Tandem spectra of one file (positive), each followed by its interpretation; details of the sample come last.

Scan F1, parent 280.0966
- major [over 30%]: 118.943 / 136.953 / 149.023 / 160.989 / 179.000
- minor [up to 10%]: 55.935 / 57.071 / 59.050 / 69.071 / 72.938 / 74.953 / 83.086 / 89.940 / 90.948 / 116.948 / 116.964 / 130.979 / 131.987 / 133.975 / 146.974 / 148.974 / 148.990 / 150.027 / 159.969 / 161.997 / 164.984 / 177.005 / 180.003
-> Fragments with one fitting formula: 83.086 C6H11+, 59.050 C3H7O+, 57.071 C4H9+. It comes off at 4046 s.

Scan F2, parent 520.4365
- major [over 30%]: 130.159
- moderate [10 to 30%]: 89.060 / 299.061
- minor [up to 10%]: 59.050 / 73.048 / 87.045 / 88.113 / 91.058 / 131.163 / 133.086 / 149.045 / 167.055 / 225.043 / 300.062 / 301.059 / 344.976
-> Fragments with one fitting formula: 130.159 C8H20N+, 89.060 C4H9O2+. Often a marker: 89.060 (polyethylene glycol unit); isomers are possible. It comes off at 4036 s.

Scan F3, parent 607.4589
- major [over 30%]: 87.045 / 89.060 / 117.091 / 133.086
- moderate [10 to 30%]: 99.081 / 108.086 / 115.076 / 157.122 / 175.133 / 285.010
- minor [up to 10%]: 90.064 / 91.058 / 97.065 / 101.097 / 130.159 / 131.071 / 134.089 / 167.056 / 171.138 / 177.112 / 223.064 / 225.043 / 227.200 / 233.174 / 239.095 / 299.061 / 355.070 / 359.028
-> Fragments with one fitting formula: 117.091 C6H13O2+, 115.076 C6H11O2+, 101.097 C6H13O+, 99.081 C6H11O+, 97.065 C6H9O+, 89.060 C4H9O2+, 87.045 C4H7O2+. Often a marker: 89.060 (polyethylene glycol unit); isomers are possible. It comes off at 4037 s.

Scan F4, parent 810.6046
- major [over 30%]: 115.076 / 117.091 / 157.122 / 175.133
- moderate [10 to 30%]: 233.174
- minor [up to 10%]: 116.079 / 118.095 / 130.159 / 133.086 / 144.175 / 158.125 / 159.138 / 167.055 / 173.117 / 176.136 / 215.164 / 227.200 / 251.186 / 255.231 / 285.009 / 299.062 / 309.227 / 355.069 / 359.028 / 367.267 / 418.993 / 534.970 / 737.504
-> Fragments with one fitting formula: 130.159 C8H20N+, 117.091 C6H13O2+, 115.076 C6H11O2+. It comes off at 4046 s.

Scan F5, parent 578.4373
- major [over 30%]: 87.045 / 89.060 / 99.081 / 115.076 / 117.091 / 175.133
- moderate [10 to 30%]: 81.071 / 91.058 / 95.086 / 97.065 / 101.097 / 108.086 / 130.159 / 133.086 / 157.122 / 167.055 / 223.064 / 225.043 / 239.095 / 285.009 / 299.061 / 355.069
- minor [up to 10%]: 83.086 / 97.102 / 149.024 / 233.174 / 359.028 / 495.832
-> Fragments with one fitting formula: 130.159 C8H20N+, 117.091 C6H13O2+, 115.076 C6H11O2+, 101.097 C6H13O+, 99.081 C6H11O+, 97.102 C7H13+, 97.065 C6H9O+, 95.086 C7H11+, 89.060 C4H9O2+, 87.045 C4H7O2+, 83.086 C6H11+, 81.071 C6H9+. Often a marker: 89.060 (polyethylene glycol unit); isomers are possible. It comes off at 4033 s.

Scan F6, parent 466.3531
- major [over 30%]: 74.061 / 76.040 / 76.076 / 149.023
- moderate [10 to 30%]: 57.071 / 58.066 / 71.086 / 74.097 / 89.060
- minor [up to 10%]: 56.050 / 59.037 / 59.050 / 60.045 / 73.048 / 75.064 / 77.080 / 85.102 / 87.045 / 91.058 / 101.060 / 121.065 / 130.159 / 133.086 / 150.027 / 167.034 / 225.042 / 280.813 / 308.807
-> Fragments with one fitting formula: 130.159 C8H20N+, 121.065 C8H9O+, 89.060 C4H9O2+, 76.076 C3H10NO+, 76.040 C2H6NO2+, 74.097 C4H12N+, 74.061 C3H8NO+, 71.086 C5H11+, 59.050 C3H7O+, 58.066 C3H8N+, 57.071 C4H9+. It comes off at 4040 s.

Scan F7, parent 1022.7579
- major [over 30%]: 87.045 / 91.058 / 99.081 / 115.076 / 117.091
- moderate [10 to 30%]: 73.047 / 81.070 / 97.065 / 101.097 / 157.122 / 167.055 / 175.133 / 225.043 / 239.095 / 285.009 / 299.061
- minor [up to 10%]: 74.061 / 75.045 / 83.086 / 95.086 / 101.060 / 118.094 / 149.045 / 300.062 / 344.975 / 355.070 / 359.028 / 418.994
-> Fragments with one fitting formula: 117.091 C6H13O2+, 115.076 C6H11O2+, 101.097 C6H13O+, 101.060 C5H9O2+, 99.081 C6H11O+, 97.065 C6H9O+, 95.086 C7H11+, 87.045 C4H7O2+, 83.086 C6H11+, 81.070 C6H9+, 75.045 C3H7O2+, 74.061 C3H8NO+. It comes off at 4042 s.

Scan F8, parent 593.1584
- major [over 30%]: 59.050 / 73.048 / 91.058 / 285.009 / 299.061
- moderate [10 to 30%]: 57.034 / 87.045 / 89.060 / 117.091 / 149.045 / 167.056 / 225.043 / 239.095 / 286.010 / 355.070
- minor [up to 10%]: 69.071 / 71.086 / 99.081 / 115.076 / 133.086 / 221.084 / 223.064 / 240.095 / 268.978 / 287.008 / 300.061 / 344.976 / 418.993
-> Reads as siloxane background ion. It comes off at 4033 s.

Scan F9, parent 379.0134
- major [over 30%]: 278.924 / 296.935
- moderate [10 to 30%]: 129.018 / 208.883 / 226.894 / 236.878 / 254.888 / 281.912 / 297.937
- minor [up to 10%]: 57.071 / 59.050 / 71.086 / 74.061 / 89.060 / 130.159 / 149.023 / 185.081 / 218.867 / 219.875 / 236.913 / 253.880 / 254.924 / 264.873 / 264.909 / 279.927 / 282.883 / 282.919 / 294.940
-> Fragments with one fitting formula: 130.159 C8H20N+, 89.060 C4H9O2+, 71.086 C5H11+, 59.050 C3H7O+, 57.071 C4H9+. It comes off at 4045 s.

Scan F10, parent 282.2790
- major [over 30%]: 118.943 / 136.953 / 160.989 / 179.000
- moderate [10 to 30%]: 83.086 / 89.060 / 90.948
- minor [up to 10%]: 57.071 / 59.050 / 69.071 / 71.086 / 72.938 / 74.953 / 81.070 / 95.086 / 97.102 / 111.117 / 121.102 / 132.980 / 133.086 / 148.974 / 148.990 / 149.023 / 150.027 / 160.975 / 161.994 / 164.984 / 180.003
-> Fragments with one fitting formula: 97.102 C7H13+, 95.086 C7H11+, 83.086 C6H11+, 81.070 C6H9+, 69.071 C5H9+, 59.050 C3H7O+, 57.071 C4H9+. It comes off at 4036 s.

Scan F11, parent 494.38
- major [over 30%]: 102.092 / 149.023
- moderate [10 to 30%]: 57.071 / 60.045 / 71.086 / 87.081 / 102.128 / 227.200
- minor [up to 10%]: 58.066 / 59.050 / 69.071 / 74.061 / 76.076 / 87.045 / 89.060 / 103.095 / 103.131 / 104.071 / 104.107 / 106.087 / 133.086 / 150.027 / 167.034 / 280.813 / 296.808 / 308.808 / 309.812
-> Fragments with one fitting formula: 104.107 C5H14NO+, 104.071 C4H10NO2+, 102.128 C6H16N+, 102.092 C5H12NO+, 89.060 C4H9O2+, 87.081 C5H11O+, 71.086 C5H11+, 60.045 C2H6NO+, 59.050 C3H7O+, 57.071 C4H9+. It comes off at 4039 s.

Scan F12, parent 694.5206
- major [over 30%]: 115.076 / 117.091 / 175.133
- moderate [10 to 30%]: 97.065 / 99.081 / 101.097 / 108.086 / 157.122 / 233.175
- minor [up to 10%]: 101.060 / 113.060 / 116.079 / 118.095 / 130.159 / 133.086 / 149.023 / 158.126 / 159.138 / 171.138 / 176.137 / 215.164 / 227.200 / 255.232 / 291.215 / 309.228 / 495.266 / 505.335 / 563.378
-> Fragments with one fitting formula: 117.091 C6H13O2+, 115.076 C6H11O2+, 101.097 C6H13O+, 99.081 C6H11O+, 97.065 C6H9O+. It comes off at 4042 s.

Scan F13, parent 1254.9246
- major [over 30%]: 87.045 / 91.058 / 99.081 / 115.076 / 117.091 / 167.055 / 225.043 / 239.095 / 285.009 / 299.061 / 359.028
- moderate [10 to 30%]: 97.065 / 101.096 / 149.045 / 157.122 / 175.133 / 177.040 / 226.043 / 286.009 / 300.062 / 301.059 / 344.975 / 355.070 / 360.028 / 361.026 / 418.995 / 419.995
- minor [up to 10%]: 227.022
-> Fragments with one fitting formula: 117.091 C6H13O2+, 115.076 C6H11O2+, 101.096 C6H13O+, 99.081 C6H11O+, 97.065 C6H9O+, 87.045 C4H7O2+. It comes off at 4045 s.

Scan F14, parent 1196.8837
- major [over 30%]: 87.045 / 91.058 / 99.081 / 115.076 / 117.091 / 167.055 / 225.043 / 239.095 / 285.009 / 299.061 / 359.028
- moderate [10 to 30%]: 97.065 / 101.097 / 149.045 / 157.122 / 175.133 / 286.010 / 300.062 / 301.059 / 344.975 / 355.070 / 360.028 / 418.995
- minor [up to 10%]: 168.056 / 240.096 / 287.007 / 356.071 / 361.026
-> Reads as siloxane background ion. This scan alone may not settle the call. It comes off at 4042 s.

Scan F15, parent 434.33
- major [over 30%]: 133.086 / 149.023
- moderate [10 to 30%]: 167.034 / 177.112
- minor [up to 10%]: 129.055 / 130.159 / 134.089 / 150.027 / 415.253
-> Fragments with one fitting formula: 130.159 C8H20N+. It comes off at 4039 s.

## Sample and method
Sample origin: Theonella swinhoei
MS platform: Q Exactive
Preparation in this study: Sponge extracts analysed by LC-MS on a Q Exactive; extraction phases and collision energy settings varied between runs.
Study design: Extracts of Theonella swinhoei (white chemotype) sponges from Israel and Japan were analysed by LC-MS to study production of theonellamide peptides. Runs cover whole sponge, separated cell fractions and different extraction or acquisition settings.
Dataset: Theonella swinhoei (white chemotype)
Repository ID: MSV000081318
